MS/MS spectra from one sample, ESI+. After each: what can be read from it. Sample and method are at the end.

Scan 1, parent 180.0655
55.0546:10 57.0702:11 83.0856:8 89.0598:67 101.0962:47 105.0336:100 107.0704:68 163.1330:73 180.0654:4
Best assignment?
Composition C9H10NO3+; not identified further. Some main peaks are unassigned, so the spectrum may be mixed. Observed at 21.9 min.

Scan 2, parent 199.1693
57.0701:8[C4H9+] 69.0700:78[C5H9+] 71.0493:9[C4H7O+] 81.0700:9[C6H9+] 83.0855:17[C6H11+] 97.1012:8[C7H13+] 107.0855:10[C8H11+ (C4H12O2 lost)] 111.0806:9[C7H11O+ (C5H12O lost)] 111.1169:100[C8H15+ (C4H8O2 lost)] 121.1012:13[C9H13+ (C3H10O2 lost)] 123.0805:15 125.0965:8[C8H13O+ (C4H10O lost)] 139.0758:7 153.0922:8 163.1481:19[C12H19+ (2 H2O lost)] 181.0860:8 181.1223:13 188.0073:7
Annotation?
Likely formula C12H22O2 ([M+H]+, ion C12H23O2+). Observed at 22.4 min.

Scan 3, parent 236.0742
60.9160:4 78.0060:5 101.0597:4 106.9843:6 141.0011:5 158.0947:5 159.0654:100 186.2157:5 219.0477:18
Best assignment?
Precursor loses NH3 to 219.0477. Observed at 22.8 min.

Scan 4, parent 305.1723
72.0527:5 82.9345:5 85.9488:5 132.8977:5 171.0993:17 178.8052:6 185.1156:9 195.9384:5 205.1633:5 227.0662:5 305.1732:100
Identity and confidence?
Composition C16H26NaO4+; not identified further. This ion alone may not settle the call. Observed at 21.9 min.

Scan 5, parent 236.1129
159.0654:100[C7H11O4+ (C2H7NO2 lost)] 175.1116:4 219.0475:33
Best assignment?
[M+NH4]+ of C9H14O6; a weak lead is triacetin, CC(=O)OCC(COC(C)=O)OC(C)=O or something close to it. Observed at 22.0 min.
Structure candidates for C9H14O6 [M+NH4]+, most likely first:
  triacetin, CC(=O)OCC(COC(C)=O)OC(C)=O (41%)
  other (59%)

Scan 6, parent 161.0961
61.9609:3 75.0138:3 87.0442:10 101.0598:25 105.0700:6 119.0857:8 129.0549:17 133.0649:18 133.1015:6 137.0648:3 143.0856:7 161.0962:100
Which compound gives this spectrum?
Composition C11H13O+; not identified further. May be an in-source fragment. Observed at 22.0 min.

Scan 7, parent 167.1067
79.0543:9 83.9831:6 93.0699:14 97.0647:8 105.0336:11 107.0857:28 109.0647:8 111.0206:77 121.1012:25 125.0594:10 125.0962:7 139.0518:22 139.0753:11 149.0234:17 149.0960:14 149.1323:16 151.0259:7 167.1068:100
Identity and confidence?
Composition C10H15O2+; not identified further. Observed at 22.7 min.

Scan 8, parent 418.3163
69.0700:12[C5H9+] 72.0727:5 83.0856:18[C6H11+] 85.0076:6 97.1013:17[C7H13+] 109.1012:9[C8H13+] 111.1169:11[C8H15+] 123.1169:8[C9H15+] 133.1012:9[C10H13+] 165.1276:7[C11H17O+] 179.1431:7[C12H19O+] 218.0291:18 245.2270:13 263.2368:16 267.8082:6 340.2936:7 341.2687:100[C20H37O4+ (C2H7NO2 lost)] 382.3035:6
Annotation?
Ion formula probably C22H44NO6+. Observed at 23.6 min.

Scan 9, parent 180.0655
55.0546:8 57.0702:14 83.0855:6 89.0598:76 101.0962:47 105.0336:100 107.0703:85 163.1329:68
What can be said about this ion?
Composition C9H10NO3+; not identified further. Some main peaks are unassigned, so the spectrum may be mixed. Observed at 21.3 min.

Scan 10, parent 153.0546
65.0388:11[C5H5+ (C3H4O3 lost)] 93.0336:11[C6H5O+ (C2H4O2 lost)] 93.0700:11 95.0856:5 97.0286:5[C5H5O2+ (C3H4O lost)] 97.0648:11[C6H9O+ (C2O2 lost)] 107.0855:10 109.1012:10 110.0362:6 111.0441:100[C6H7O2+ (C2H2O lost)] 111.0805:5 121.0285:7[C7H5O2+ (CH4O lost)] 125.0599:84[C7H9O2+ (CO lost)] 125.0964:9 135.0807:6 135.1169:17 153.0548:67[C8H9O3+ (precursor)]
Best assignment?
Likely formula C8H8O3 ([M+H]+, ion C8H9O3+). Observed at 22.7 min.

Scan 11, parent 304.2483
62.0436:7 69.0701:15[C5H9+] 93.9939:7 111.1169:62[C8H15+] 139.1120:17[C9H15O+] 151.9009:6 162.8777:7 199.1691:13[C12H23O2+] 203.1280:100[C10H19O4+] 243.2845:6 245.1754:18[C13H25O4+ (C3H9N lost)] 296.3473:7
Identity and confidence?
[M+NH4]+ of C16H30O4; a weak lead is Diisopropyl sebacate, CC(C)OC(=O)CCCCCCCCC(=O)OC(C)C or something close to it. Observed at 23.2 min.

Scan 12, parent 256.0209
92.0495:8[C6H6N+] 101.0170:6[C3H5N2S+] 108.0445:19[C6H6NO+] 156.0115:100[C6H6NO2S+] 216.1689:14 256.0210:46[C9H10N3O2S2+ (precursor)]
Identity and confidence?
[M+H]+ of C9H9N3O2S2; best candidate, uncertain: Sulfathiazole, Nc1ccc(S(=O)(=O)Nc2nccs2)cc1. Likely class: Benzene and substituted derivatives. Observed at 22.0 min.
Structure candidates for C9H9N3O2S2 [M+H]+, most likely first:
  Sulfathiazole, Nc1ccc(S(=O)(=O)Nc2nccs2)cc1 (67%)
  other (33%)

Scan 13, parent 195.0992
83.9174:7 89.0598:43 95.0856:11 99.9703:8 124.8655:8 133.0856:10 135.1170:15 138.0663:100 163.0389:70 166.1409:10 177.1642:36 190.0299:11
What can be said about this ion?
Small ions: 138.0663 C6H8N3O+, 133.0856 C6H13O3+, 95.0856 C7H11+, 89.0598 C4H9O2+. Often a marker: 89.0598 (polyethylene glycol unit); isomers are possible. Observed at 22.4 min.

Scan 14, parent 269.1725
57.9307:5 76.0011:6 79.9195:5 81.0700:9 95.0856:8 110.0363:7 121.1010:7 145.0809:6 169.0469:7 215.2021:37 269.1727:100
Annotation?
No annotation. Observed at 22.6 min.

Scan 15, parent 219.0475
53.0389:4[C4H5+] 55.9184:5 95.0492:40[C6H7O+] 101.0600:6 105.0448:16 121.0650:8[C8H9O+ (C4H2OS lost)] 141.0006:54[C6H5O2S+ (C6H6 lost)] 214.9550:25 214.9682:17 219.0477:100[C12H11O2S+ (precursor)]
Identity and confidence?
[M+H]+ of C12H10O2S, probably Diphenylsulfone, O=S(=O)(c1ccccc1)c1ccccc1. Observed at 22.6 min.
Structure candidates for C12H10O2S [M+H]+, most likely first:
  Diphenylsulfone, O=S(=O)(c1ccccc1)c1ccccc1 (86%)
  other (14%)

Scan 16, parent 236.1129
57.0340:4[C3H5O+] 61.9949:5 110.9536:6 135.0062:5 140.8372:5 141.8566:5 159.0654:100[C7H11O4+ (C2H7NO2 lost)] 216.0671:6 219.0476:24
What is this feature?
[M+NH4]+ of C9H14O6, probably triacetin, CC(=O)OCC(COC(C)=O)OC(C)=O. This scan alone may not settle the call. Observed at 22.7 min.
Structure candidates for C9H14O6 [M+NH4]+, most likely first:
  triacetin, CC(=O)OCC(COC(C)=O)OC(C)=O (78%)
  1,1-diacetyloxypropan-2-yl acetate, CC(=O)OC(C)C(OC(C)=O)OC(C)=O (4%)
  other (18%)

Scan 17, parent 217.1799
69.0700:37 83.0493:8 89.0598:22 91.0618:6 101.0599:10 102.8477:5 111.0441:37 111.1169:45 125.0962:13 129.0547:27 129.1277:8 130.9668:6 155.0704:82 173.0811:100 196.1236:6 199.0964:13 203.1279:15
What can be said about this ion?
Likely formula C12H24O3 ([M+H]+, ion C12H25O3+). Observed at 22.6 min.

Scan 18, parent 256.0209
76.0310:5 108.0443:25[C6H6NO+] 126.0242:5 156.0114:100[C6H6NO2S+] 161.1102:5 193.9452:4 256.0210:44[C9H10N3O2S2+ (precursor)]
Annotation?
[M+H]+ of C9H9N3O2S2, probably Sulfathiazole, Nc1ccc(S(=O)(=O)Nc2nccs2)cc1. Observed at 22.7 min.
Structure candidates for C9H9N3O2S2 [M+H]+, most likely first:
  Sulfathiazole, Nc1ccc(S(=O)(=O)Nc2nccs2)cc1 (81%)
  thiazosulfone, Nc1ccc(S(=O)(=O)c2cnc(N)s2)cc1 (7%)
  other (12%)

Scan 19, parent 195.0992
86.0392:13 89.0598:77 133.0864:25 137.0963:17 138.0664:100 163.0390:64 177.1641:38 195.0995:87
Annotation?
Composition C9H16NaO3+; not identified further. This ion alone may not settle the call. Observed at 22.8 min.

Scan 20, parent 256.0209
92.0496:7[C6H6N+] 101.0170:5[C3H5N2S+] 108.0444:21[C6H6NO+] 156.0114:100[C6H6NO2S+] 216.1479:10 256.0209:42[C9H10N3O2S2+ (precursor)]
Annotation?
[M+H]+ of C9H9N3O2S2; best candidate, uncertain: Sulfathiazole, Nc1ccc(S(=O)(=O)Nc2nccs2)cc1. Observed at 21.2 min.
Structure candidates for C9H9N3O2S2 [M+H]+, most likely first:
  Sulfathiazole, Nc1ccc(S(=O)(=O)Nc2nccs2)cc1 (67%)
  other (33%)

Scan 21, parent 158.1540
52.0171:2 56.0687:1 57.0701:3[C4H9+] 70.0734:3 89.0435:2 95.0855:3[C7H11+ (C2H9NO lost)] 102.0914:20[C5H12NO+ (C4H8 lost)] 116.1072:3[C6H14NO+ (C3H6 lost)] 140.1154:3 158.1541:100[C9H20NO+ (precursor)]
What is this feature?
Likely formula C9H19NO ([M+H]+, ion C9H20NO+). Observed at 22.5 min.

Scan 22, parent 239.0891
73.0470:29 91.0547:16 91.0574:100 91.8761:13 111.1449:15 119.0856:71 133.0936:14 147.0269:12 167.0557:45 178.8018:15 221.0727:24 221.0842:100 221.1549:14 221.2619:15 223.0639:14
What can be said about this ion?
Likely metal adduct ion. Observed at 21.6 min.

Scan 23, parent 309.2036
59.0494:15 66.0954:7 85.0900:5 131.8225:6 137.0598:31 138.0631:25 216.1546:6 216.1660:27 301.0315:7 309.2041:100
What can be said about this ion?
Small ions: 59.0494 C3H7O+. Observed at 22.4 min.

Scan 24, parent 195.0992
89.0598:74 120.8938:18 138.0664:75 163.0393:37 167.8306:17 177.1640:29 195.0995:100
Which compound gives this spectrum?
Small ions: 138.0664 C6H8N3O+, 89.0598 C4H9O2+. Often a marker: 89.0598 (polyethylene glycol unit); isomers are possible. Observed at 23.5 min.

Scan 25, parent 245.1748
57.0702:8[C4H9+] 87.0441:26[C4H7O2+] 115.0390:100[C5H7O3+] 133.0496:21[C5H9O4+] 135.1167:4[C10H15+] 171.1016:8[C9H15O3+ (C4H10O lost)] 219.0633:5 231.1588:6[C12H23O4+ (CH2 lost)]
Which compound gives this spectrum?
Likely formula C13H24O4 ([M+H]+, ion C13H25O4+). Observed at 21.2 min.

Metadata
Sample metadata: method: laboratory 24; run type: pooled QC
Title: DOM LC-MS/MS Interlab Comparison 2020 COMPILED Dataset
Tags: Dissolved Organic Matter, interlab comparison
